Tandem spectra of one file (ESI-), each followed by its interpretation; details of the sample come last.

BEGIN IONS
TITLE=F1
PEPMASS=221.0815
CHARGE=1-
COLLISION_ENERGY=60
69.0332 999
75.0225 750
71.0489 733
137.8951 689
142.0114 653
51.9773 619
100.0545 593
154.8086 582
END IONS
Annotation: Tentative composition C12H13O4-. Some main peaks are unassigned, so the spectrum may be mixed. RT 294 s.

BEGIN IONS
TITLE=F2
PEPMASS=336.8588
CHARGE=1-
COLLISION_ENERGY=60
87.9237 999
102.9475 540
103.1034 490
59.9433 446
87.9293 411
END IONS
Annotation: Likely inorganic or metal-containing ion. RT 276 s.

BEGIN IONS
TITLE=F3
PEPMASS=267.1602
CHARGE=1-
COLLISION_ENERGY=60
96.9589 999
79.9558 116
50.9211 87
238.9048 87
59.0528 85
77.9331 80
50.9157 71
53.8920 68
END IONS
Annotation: Tentative composition C15H23O4-. Some main peaks are unassigned, so the spectrum may be mixed. RT 289 s.

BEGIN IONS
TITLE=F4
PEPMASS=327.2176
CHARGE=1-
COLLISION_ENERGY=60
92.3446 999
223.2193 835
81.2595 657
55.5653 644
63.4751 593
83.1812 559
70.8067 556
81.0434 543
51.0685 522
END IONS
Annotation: Tentative composition C18H31O5-. Some main peaks are unassigned, so the spectrum may be mixed. RT 277 s.

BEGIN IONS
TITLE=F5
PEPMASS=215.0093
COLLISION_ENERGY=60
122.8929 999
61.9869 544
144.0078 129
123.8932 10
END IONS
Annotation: Likely inorganic or metal-containing ion. The spectrum may be mixed. RT 287 s.

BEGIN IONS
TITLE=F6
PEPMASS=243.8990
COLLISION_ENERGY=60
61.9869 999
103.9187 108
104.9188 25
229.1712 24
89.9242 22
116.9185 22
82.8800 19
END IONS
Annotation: Likely inorganic or metal-containing ion. This scan alone may not settle the call. RT 281 s.

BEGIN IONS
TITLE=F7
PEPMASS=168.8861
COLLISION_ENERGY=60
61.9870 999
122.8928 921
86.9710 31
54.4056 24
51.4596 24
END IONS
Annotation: Likely inorganic or metal-containing ion. This scan alone may not settle the call. RT 296 s.

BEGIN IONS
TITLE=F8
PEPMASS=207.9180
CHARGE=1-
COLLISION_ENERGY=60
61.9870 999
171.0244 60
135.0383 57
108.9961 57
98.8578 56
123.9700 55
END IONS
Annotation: Likely inorganic or metal-containing ion. RT 274 s.

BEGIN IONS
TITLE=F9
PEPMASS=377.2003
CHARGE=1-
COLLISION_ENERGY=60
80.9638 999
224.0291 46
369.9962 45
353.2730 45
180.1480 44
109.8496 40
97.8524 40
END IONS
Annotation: Tentative composition C18H33O6S-. This scan alone may not settle the call. RT 290 s.

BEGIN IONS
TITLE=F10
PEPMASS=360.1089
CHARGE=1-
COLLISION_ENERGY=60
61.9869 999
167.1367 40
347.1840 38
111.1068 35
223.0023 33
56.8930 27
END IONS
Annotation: Tentative composition C18H18NO7-. This scan alone may not settle the call. RT 270 s.

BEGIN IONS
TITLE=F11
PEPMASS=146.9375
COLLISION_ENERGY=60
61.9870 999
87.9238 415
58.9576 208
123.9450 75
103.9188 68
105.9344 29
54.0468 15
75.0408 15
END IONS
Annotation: Likely inorganic or metal-containing ion. RT 265 s.

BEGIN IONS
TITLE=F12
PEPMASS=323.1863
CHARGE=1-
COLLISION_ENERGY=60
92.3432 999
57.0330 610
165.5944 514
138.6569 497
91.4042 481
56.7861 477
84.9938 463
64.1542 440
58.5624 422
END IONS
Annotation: Tentative composition C18H27O5-. This scan alone may not settle the call. Some main peaks are unassigned, so the spectrum may be mixed. RT 261 s.

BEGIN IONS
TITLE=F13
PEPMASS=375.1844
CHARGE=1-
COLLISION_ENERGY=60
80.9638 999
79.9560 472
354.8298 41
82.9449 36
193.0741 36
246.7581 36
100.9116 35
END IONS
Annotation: Tentative composition C18H31O6S-. This scan alone may not settle the call. RT 272 s.

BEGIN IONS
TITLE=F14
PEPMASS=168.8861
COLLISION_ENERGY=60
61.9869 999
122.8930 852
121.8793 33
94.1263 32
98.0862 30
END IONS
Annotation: Likely inorganic or metal-containing ion. RT 281 s.

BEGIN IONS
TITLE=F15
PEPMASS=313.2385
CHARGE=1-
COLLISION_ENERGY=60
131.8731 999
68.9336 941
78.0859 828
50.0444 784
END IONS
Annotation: Composition C18H33O4-; not identified further. Some main peaks are unassigned, so the spectrum may be mixed. RT 291 s.

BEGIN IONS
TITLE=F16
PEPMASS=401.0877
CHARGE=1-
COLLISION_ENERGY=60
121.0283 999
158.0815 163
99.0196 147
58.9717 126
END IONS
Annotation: Tentative composition C20H17O9-. This scan alone may not settle the call. RT 257 s.

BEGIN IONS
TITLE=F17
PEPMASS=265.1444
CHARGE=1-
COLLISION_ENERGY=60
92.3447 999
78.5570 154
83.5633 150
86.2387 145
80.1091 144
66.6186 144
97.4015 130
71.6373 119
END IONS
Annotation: Tentative composition C15H21O4-. This scan alone may not settle the call. Some main peaks are unassigned, so the spectrum may be mixed. RT 259 s.

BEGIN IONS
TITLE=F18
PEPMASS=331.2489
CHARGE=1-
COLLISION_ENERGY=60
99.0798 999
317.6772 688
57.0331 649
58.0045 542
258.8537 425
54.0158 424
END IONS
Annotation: Tentative composition C18H35O5-. This scan alone may not settle the call. Some main peaks are unassigned, so the spectrum may be mixed. RT 270 s.

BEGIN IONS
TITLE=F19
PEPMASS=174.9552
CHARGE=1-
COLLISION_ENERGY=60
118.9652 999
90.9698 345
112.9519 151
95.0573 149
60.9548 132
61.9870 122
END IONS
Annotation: Likely inorganic or metal-containing ion. RT 279 s.

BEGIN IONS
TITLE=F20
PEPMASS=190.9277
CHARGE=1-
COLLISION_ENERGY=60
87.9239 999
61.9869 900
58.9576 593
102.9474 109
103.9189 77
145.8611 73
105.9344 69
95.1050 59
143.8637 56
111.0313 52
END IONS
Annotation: Likely inorganic or metal-containing ion. RT 285 s.

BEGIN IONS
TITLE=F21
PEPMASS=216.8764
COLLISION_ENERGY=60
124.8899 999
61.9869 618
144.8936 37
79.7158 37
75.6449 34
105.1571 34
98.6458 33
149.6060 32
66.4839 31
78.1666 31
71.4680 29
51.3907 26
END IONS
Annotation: Likely inorganic or metal-containing ion. This scan alone may not settle the call. RT 283 s.

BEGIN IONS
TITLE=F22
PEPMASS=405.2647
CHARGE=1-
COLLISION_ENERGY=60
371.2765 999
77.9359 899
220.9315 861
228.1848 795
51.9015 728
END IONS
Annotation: Tentative composition C24H37O5-. Some main peaks are unassigned, so the spectrum may be mixed. RT 290 s.

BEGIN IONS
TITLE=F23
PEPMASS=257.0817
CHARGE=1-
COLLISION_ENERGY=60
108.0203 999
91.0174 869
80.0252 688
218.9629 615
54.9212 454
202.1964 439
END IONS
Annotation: Ion C15H13O4-, likely [M-H]- of C15H14O4; structure open. Some main peaks are unassigned, so the spectrum may be mixed. RT 270 s.

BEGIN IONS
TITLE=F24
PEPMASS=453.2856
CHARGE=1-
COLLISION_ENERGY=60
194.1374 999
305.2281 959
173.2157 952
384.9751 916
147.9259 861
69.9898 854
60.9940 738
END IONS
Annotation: Tentative composition C25H41O7-. Some main peaks are unassigned, so the spectrum may be mixed. RT 267 s.

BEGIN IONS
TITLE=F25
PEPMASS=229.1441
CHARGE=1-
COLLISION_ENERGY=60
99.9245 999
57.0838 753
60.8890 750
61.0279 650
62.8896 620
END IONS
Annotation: Tentative composition C12H21O4-. This scan alone may not settle the call. Some main peaks are unassigned, so the spectrum may be mixed. RT 278 s.

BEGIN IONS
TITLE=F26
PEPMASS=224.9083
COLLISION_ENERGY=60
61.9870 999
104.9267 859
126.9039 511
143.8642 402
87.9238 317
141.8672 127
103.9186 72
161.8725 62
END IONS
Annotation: Likely inorganic or metal-containing ion. This scan alone may not settle the call. The spectrum may be mixed. RT 281 s.

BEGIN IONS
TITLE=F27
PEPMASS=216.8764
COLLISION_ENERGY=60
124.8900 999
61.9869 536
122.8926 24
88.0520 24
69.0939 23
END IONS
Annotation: Likely inorganic or metal-containing ion. This scan alone may not settle the call. RT 296 s.

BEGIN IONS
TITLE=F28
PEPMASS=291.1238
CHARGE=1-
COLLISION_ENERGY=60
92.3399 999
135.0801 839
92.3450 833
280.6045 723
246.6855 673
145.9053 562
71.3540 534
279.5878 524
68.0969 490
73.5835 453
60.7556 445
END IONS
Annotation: Tentative composition C16H19O5-. Some main peaks are unassigned, so the spectrum may be mixed. RT 266 s.

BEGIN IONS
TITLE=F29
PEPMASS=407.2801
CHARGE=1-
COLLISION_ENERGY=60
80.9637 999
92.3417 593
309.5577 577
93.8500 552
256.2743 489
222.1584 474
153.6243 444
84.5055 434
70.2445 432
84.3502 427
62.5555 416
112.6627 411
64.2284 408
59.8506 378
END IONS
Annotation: Tentative composition C24H39O5-. Some main peaks are unassigned, so the spectrum may be mixed. RT 274 s.

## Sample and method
Species: Rattus norvegicus
MS platform: Thermo Q Exactive Orbitrap
Sample: treatment: normal saline (control); health: healthy control; material: feces; sample source: normal saline; chromatography: Reversed phase; ACQUITY UPLC HSS T3 (100 x 2.1mm, 1.8um); concentration: 0.90%
Project: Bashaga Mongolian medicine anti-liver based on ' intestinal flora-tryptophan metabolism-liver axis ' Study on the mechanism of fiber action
